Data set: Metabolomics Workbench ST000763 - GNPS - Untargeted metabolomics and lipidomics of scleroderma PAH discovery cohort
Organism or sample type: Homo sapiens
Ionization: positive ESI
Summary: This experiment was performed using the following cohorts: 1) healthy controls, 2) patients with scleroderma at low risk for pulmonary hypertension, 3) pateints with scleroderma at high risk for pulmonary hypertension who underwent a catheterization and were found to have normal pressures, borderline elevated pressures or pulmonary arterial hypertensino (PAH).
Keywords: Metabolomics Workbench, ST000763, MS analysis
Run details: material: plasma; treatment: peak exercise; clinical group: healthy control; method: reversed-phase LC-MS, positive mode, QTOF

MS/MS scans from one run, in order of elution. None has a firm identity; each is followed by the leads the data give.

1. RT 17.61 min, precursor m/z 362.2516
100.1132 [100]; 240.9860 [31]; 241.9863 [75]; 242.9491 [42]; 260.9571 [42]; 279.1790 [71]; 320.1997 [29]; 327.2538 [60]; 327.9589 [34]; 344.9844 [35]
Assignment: Low-mass fragments fit 100.1132 C6H14N+.

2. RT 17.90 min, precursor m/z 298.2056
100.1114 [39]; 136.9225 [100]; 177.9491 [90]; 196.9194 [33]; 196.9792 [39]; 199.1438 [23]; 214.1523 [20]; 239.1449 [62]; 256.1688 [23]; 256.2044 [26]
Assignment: Low-mass fragments fit 100.1114 C6H14N+.

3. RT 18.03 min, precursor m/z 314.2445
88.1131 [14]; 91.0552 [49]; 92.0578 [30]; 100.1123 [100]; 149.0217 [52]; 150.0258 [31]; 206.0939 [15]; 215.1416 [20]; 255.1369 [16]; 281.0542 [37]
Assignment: Low-mass fragments fit 100.1123 C6H14N+, 91.0552 C7H7+, 88.1131 C5H14N+. Often a marker: 91.0552 (benzyl or tropylium); isomers are possible.

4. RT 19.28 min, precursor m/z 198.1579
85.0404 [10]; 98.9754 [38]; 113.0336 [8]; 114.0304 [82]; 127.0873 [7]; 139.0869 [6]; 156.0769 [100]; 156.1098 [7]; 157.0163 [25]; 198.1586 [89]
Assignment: Not annotated.
